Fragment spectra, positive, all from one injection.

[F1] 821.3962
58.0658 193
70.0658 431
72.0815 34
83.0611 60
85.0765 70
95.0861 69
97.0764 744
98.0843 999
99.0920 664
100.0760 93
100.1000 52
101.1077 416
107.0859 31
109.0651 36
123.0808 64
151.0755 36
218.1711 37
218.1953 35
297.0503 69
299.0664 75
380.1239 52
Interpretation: Tentatively COC1C=COC2(C)Oc3c(C)c(O)c4c(c3C2=O)C(=O)C(C=NN2CCN(C)CC2)=C(NC(=O)C(C)=CC=CC(C)C(O)C(C)C(O)C(C)C(OC(C)=O)C1C)C4=O (C43H56N4O12, [M+H]+). Observed at 458 s.
Candidates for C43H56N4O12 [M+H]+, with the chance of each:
COC1C=COC2(C)Oc3c(C)c(O)c4c(c3C2=O)C(=O)C(C=NN2CCN(C)CC2)=C(NC(=O)C(C)=CC=CC(C)C(O)C(C)C(O)C(C)C(OC(C)=O)C1C)C4=O, p=0.64
none of these, p=0.36
Peaks:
58.0658: C3H8N+
70.0658: C4H8N+
83.0611: C4H7N2+
85.0765: C4H9N2+
95.0861: C7H11+
97.0764: C5H9N2+
99.0920: C5H11N2+
100.0760: C5H10NO+
101.1077: C5H13N2+
123.0808: C8H11O+
297.0503: C15H9N2O5+
299.0664: C15H11N2O5+
380.1239: C20H18N3O5+

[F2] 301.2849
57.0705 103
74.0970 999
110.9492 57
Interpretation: Ion formula probably C17H37N2O2+. Observed at 453 s.
Peaks:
57.0705: C4H9+
74.0970: C4H12N+

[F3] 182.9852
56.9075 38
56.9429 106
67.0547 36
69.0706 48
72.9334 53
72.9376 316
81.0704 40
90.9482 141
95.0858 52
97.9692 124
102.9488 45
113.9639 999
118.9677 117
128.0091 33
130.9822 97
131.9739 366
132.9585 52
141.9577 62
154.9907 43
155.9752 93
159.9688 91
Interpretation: Reads as inorganic or metal-containing ion. Observed at 454 s.

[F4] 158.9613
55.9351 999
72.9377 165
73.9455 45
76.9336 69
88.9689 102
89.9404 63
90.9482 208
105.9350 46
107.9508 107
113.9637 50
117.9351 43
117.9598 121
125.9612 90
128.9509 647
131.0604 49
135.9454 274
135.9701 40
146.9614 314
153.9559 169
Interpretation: Reads as inorganic or metal-containing ion. Observed at 458 s.

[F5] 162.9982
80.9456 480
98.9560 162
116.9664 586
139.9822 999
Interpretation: Reads as inorganic or metal-containing ion. Observed at 443 s.

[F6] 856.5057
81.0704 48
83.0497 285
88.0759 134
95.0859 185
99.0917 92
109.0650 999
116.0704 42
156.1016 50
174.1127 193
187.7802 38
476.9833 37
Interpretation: Tentatively CCCC(=O)OC1CC(=O)OC(C)CC=CC=CC(O)C(C)CC(CC=O)C(OC2OC(C)C(OC3CC(C)(O)C(OC(=O)CC(C)C)C(C)O3)C(N(C)C)C2O)C1OC or a related isomer (C44H73NO15, [M+H]+). Observed at 451 s.
Peaks:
81.0704: C6H9+
83.0497: C5H7O+
88.0759: C4H10NO+
95.0859: C7H11+
109.0650: C7H9O+
116.0704: C5H10NO2+
156.1016: C8H14NO2+
174.1127: C8H16NO3+

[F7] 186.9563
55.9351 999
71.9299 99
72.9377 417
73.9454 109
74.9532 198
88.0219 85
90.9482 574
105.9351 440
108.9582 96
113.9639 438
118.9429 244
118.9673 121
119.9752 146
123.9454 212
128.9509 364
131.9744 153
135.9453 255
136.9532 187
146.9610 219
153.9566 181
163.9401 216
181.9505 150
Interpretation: Reads as inorganic or metal-containing ion. Observed at 450 s.

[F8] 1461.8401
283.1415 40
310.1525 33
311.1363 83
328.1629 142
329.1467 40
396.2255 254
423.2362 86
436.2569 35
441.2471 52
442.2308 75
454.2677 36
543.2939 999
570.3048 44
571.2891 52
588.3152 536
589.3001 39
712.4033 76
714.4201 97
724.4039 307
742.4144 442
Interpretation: Ion formula probably C80H114N10NaO14+. Much of the strong signal is not assigned to this ion. Observed at 458 s.

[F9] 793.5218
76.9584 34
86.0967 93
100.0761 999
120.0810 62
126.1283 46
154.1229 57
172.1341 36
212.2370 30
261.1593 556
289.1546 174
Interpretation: Ion formula probably C44H69N6O7+. Observed at 457 s.
Peaks:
86.0967: C5H12N+
100.0761: C5H10NO+
120.0810: C8H10N+
126.1283: C8H16N+
154.1229: C9H16NO+
261.1593: C15H21N2O2+
289.1546: C16H21N2O3+

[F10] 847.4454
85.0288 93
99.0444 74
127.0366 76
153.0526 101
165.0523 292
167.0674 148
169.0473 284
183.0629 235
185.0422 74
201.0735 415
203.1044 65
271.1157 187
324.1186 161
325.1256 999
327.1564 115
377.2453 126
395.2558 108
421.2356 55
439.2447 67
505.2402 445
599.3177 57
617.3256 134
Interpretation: Tentatively CCC1C=C(C)C(O)CC=CC=C(COC2OC(C)C(O)C(O)C2OC)C(=O)OC(C(C)O)CC=C(C)C=C(C)C1OC1OC(C)(C)C(OC(=O)C(C)C)C(O)C1O or a related isomer (C43H68O15, [M+Na]+). Likely class: Organooxygen compounds. Observed at 449 s.
Candidates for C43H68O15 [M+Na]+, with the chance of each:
CCC1C=C(C)C(O)CC=CC=C(COC2OC(C)C(O)C(O)C2OC)C(=O)OC(C(C)O)CC=C(C)C=C(C)C1OC1OC(C)(C)C(OC(=O)C(C)C)C(O)C1O, p=0.53
none of these, p=0.47
Peaks:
85.0288: C4H5O2+
99.0444: C5H7O2+
127.0366: C4H8NaO3+
153.0526: C6H10NaO3+
165.0523: C7H10NaO3+
167.0674: C7H12NaO3+
169.0473: C6H10NaO4+
183.0629: C7H12NaO4+
185.0422: C6H10NaO5+
201.0735: C7H14NaO5+
203.1044: C11H16NaO2+
271.1157: C11H20NaO6+
324.1186: C14H21NaO7+•
325.1256: C14H22NaO7+
327.1564: C18H24NaO4+
377.2453: C24H34NaO2+
395.2558: C24H36NaO3+
421.2356: C25H34NaO4+
505.2402: C25H38NaO9+

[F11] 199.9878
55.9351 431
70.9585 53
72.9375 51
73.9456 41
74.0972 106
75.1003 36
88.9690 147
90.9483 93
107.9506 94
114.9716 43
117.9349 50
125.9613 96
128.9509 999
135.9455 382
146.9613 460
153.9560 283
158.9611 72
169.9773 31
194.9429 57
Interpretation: Reads as inorganic or metal-containing ion. Observed at 457 s.

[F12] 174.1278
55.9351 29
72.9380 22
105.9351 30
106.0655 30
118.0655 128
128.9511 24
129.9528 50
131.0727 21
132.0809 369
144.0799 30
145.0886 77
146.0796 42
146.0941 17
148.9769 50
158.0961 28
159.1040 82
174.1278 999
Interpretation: [M+H]+ of C12H15N, probably 2,2,4-Trimethyl-1,2-dihydroquinoline, CC1=CC(C)(C)Nc2ccccc21. Likely class: Quinolines and derivatives. Observed at 445 s.
Candidates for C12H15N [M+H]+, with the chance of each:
2,2,4-Trimethyl-1,2-dihydroquinoline, CC1=CC(C)(C)Nc2ccccc21, p=0.90
none of these, p=0.10
Peaks:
106.0655: C7H8N+
118.0655: C8H8N+
132.0809: C9H10N+
145.0886: C10H11N+•
158.0961: C11H12N+
159.1040: C11H13N+•
174.1278: precursor

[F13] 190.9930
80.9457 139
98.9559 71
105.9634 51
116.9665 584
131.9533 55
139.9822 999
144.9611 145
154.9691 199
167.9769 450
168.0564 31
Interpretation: Reads as inorganic or metal-containing ion. Observed at 457 s.

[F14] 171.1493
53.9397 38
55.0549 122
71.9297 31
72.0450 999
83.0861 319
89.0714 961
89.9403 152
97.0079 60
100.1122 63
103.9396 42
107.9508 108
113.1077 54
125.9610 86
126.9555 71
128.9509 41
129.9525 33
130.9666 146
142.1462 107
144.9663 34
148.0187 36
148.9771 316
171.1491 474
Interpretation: C9H19N2O+; most likely C9H18N2O as [M+H]+. No structure assigned. Observed at 444 s.
Candidates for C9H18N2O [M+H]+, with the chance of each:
3-Cyclohexyl-1,1-dimethylurea, CN(C)C(=O)NC1CCCCC1, p=0.49
none of these, p=0.51
Peaks:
55.0549: C4H7+
72.0450: C3H6NO+
83.0861: C6H11+
89.0714: C3H9N2O+
100.1122: C6H14N+
113.1077: C6H13N2+
171.1491: precursor

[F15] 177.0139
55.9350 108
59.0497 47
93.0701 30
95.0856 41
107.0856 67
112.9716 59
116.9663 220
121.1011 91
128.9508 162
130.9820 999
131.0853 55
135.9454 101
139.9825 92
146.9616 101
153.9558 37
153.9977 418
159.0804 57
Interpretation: Reads as inorganic or metal-containing ion. Observed at 449 s.

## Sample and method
Mass spectrometer: Q Exactive HF
Preparation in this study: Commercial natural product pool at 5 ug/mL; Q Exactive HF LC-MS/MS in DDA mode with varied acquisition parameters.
Material: commercial natural products pool
Dose: 5 ug/mL
Method: DDA, NCE 40
Study: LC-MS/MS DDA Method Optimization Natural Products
Keywords: Natural compounds, Parameters, DDA
Repository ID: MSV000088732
